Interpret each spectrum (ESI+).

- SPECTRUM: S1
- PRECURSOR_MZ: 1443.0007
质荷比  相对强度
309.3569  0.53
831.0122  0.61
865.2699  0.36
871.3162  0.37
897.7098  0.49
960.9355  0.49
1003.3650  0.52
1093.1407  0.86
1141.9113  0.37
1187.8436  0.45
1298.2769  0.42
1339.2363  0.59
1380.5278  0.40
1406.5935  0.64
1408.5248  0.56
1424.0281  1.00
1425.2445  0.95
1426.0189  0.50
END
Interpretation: Tentative composition C79H146NO17P2+. Much of the strong signal is not assigned to this ion. Retention 66.6 min.

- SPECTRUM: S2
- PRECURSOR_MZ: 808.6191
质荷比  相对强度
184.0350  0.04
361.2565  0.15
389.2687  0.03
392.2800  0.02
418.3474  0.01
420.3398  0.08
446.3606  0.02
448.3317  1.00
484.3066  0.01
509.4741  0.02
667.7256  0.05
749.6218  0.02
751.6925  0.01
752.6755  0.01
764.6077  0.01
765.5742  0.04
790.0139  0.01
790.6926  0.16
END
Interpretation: Composition C47H87NO7P+; not identified further. Likely class: Glycerophospholipids. A better scan would help confirm this. Estimated probability 0.97. Retention 64.5 min.
Peaks:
765.5742 = C45H82O7P+ loss of C2H5N

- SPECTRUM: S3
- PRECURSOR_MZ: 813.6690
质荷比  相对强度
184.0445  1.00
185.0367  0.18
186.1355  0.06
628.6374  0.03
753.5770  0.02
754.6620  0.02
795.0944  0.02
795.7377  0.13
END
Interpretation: Tentative composition C47H92N2O6P+. The selected precursor is its M+2 isotope peak. Retention 59.1 min.

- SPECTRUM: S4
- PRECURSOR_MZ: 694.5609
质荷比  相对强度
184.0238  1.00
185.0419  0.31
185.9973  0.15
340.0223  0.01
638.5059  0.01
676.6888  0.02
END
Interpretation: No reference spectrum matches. Candidate ion formulas, none certain: C38H80NO7S+ (88% of fragment height). Retention 54.4 min.

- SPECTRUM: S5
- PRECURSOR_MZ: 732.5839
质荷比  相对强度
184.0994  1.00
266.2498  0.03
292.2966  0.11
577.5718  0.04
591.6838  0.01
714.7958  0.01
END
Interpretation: Tentative composition C41H83NO7P+. A better scan would help confirm this. Retention 56.7 min.

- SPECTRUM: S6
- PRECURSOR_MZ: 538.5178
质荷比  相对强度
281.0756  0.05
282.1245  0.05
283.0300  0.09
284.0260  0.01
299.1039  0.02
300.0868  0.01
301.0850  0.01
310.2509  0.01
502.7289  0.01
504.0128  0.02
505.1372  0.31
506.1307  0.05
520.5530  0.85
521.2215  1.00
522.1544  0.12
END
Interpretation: Tentative composition C34H68NO3+. A better scan would help confirm this. Much of the strong signal is not assigned to this ion. Retention 56.8 min.

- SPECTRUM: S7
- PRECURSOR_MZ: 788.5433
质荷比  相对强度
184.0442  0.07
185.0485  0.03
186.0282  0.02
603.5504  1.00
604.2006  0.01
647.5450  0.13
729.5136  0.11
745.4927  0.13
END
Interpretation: Likely the lipid PS 36:2 (C42H78NO10P, [M+H]+). A better scan would help confirm this. Estimated probability 0.83. Retention 54.7 min.
Peaks:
184.0442 = C4H10NO7+

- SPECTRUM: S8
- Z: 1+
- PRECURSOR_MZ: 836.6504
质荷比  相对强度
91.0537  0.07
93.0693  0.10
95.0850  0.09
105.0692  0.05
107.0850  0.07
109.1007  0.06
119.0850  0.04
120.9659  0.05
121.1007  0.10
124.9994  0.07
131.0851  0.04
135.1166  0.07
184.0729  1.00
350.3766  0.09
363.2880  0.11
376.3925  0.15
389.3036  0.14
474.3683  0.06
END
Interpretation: Tentative composition C49H91NO7P+. Estimated probability 0.78. Retention 65.7 min.
Peaks:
474.3683 = C26H53NO4P+
389.3036 = C25H41O3+
376.3925 = C26H50N+
363.2880 = C23H39O3+
350.3766 = C24H48N+
184.0729 = C5H15NO4P+
135.1166 = C10H15+
131.0851 = C10H11+
124.9994 = C2H6O4P+
121.1007 = C9H13+
119.0850 = C9H11+
109.1007 = C8H13+
107.0850 = C8H11+
105.0692 = C8H9+
95.0850 = C7H11+
93.0693 = C7H9+
91.0537 = C7H7+

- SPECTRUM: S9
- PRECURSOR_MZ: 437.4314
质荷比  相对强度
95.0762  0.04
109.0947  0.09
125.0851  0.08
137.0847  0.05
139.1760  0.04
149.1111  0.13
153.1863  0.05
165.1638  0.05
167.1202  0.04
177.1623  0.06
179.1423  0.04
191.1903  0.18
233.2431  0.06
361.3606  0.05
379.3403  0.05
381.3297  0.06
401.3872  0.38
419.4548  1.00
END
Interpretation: Composition C29H57O2+; not identified further. A better scan would help confirm this. Much of the strong signal is not assigned to this ion. Retention 53.0 min.

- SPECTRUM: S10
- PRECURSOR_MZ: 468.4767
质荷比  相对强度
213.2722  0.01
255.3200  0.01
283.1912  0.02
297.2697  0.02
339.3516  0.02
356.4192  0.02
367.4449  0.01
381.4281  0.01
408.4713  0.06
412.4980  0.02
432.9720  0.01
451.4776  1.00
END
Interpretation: Tentative composition C30H62NO2+. A better scan would help confirm this. Retention 56.6 min.

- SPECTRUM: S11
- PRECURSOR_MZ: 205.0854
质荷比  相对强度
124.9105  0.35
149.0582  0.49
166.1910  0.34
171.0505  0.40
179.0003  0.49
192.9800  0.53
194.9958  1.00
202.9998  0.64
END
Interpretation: Tentative composition C12H13O3+. A better scan would help confirm this. Retention 56.0 min.

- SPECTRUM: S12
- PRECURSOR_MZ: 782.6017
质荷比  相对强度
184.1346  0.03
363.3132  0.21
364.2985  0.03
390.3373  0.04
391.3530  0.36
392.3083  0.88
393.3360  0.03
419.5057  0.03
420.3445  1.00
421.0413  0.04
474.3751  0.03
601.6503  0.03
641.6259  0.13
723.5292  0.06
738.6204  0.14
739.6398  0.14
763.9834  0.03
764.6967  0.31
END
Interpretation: Tentative composition C45H85NO7P+. Retention 63.7 min.

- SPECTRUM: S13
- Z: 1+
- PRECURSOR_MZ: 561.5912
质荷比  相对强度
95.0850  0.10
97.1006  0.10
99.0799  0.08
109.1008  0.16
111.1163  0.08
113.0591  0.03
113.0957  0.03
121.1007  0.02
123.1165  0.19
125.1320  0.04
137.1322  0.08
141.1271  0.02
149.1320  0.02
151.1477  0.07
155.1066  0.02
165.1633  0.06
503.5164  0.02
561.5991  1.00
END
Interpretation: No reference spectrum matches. Formula: undetermined. Low-mass fragments fit 165.1633 C12H21+, 155.1066 C9H15O2+, 151.1477 C11H19+, 149.1320 C11H17+, 141.1271 C9H17O+, 137.1322 C10H17+, 125.1320 C9H17+, 123.1165 C9H15+, 121.1007 C9H13+, 113.0957 C7H13O+, 111.1163 C8H15+, 109.1008 C8H13+, 97.1006 C7H13+, 95.0850 C7H11+. Retention 66.0 min.

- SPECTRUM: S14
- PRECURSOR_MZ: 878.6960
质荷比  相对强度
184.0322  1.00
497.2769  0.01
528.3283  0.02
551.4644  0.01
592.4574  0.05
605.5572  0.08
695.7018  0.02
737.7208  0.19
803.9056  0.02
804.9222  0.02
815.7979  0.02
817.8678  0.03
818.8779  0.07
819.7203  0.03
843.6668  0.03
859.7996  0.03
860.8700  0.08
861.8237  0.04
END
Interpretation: Tentative composition C50H98NNaO7P+. This ion alone may not settle the call. Retention 65.9 min.

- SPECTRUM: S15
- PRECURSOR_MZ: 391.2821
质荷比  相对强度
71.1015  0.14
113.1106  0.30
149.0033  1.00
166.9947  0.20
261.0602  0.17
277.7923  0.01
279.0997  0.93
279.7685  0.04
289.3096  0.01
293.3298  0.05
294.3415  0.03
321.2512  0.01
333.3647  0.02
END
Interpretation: Tentative composition C24H39O4+. A better scan would help confirm this. Much of the strong signal is not assigned to this ion. Retention 57.3 min.

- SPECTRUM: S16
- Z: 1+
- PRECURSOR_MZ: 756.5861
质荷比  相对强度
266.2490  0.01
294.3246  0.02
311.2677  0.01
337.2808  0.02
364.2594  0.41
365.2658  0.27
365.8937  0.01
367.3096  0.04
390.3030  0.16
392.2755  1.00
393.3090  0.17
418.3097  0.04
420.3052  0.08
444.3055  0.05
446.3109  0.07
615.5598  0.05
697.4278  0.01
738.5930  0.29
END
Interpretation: Tentative composition C43H83NO7P+. Retention 62.3 min.

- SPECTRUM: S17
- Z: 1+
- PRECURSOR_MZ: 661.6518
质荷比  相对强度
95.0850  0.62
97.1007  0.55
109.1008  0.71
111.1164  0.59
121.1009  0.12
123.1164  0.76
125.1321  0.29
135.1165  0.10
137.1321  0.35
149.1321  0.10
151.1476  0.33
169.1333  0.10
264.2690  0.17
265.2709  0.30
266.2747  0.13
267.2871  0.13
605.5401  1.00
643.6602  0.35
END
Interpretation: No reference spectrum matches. Formula: undetermined. Low-mass fragments fit 169.1333 C9H17N2O+, 151.1476 C11H19+, 149.1321 C11H17+, 137.1321 C10H17+, 135.1165 C10H15+, 125.1321 C9H17+, 123.1164 C9H15+, 121.1009 C9H13+, 111.1164 C8H15+, 109.1008 C8H13+, 97.1007 C7H13+, 95.0850 C7H11+. Retention 66.7 min.

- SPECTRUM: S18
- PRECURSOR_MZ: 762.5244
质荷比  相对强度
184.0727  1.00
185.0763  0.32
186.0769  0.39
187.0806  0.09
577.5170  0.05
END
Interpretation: Likely formula C40H76NO10P ([M+H]+, ion C40H77NO10P+). Likely class: Glycerophospholipids. Estimated probability 0.97. Retention 52.8 min.
Peaks:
577.5170 = C37H69O4+
184.0727 = C5H15NO4P+

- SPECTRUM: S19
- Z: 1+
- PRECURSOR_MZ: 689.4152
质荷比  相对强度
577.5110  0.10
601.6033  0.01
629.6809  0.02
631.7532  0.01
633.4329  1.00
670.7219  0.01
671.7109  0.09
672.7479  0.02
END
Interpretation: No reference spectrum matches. Candidate ion formulas, none certain: C39H62O8P+ (45% of fragment height). Retention 60.3 min.

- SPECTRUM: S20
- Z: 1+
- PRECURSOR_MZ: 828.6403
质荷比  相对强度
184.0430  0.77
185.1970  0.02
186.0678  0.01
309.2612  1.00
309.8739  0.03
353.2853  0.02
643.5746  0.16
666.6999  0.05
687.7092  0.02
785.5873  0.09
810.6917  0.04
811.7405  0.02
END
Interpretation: Tentative composition C47H91NO8P+. A better scan would help confirm this. Much of the strong signal is not assigned to this ion. Retention 60.8 min.

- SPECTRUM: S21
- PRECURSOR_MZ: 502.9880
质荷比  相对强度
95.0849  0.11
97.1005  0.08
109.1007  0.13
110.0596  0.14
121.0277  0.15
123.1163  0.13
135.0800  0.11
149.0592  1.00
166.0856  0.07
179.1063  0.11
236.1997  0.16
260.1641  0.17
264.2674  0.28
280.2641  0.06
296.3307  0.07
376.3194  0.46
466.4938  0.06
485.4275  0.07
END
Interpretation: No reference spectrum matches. Formula: undetermined. Low-mass fragments fit 135.0800 C9H11O+, 123.1163 C9H15+, 110.0596 C6H8NO+, 109.1007 C8H13+, 97.1005 C7H13+, 95.0849 C7H11+. Retention 58.0 min.

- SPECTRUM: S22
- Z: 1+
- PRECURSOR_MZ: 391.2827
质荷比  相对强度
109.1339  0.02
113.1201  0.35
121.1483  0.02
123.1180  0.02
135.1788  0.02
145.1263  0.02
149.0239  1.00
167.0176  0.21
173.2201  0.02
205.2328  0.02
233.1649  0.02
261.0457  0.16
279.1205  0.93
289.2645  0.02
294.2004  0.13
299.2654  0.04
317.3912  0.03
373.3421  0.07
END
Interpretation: Tentative composition C24H39O4+. Much of the strong signal is not assigned to this ion. Retention 62.7 min.

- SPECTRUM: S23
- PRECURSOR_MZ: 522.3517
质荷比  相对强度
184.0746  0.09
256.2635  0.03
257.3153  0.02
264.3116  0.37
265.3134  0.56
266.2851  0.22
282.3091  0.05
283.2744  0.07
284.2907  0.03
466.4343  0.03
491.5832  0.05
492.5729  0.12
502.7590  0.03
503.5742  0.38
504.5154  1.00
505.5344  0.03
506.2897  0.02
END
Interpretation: Tentative composition C26H53NO7P+. Much of the strong signal is not assigned to this ion. Retention 56.5 min.

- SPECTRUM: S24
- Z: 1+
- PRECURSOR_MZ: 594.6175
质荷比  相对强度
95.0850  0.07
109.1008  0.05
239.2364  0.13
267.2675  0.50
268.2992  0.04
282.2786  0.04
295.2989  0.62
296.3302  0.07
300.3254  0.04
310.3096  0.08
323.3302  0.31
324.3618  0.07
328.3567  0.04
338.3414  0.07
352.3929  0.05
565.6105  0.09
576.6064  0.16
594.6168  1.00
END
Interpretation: Tentative composition C39H80NO2+. A better scan would help confirm this. Estimated probability 0.50. Retention 64.5 min.
Peaks:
594.6168 = precursor
576.6064 = C39H78NO+ loss of H2O
352.3929 = C24H50N+
338.3414 = C22H44NO+
328.3567 = C21H46NO+
324.3618 = C22H46N+
323.3302 = C22H43O+
310.3096 = C20H40NO+
300.3254 = C19H42NO+
296.3302 = C20H42N+
295.2989 = C20H39O+
282.2786 = C18H36NO+
268.2992 = C18H38N+
267.2675 = C18H35O+
239.2364 = C16H31O+
109.1008 = C8H13+
95.0850 = C7H11+

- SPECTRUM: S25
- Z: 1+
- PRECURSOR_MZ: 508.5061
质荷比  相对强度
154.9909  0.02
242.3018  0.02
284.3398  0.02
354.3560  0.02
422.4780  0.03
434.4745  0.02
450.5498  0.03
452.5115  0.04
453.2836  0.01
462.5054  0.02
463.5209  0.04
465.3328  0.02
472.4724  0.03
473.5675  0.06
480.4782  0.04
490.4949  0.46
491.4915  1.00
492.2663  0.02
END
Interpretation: Tentative composition C33H66NO2+. Retention 58.5 min.

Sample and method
Source: Homo sapiens
Acquired on: LTQ Orbitrap Velos
Preparation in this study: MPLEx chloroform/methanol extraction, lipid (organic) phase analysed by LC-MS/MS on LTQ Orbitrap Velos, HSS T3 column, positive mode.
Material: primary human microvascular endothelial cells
Treatment: mock infection
Time: 36 h
Extract: MPLEx chloroform phase (lipids)
Method: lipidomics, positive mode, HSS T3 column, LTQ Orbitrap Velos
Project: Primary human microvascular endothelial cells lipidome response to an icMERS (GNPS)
Tags: omics, lipidomics, MERS-CoV
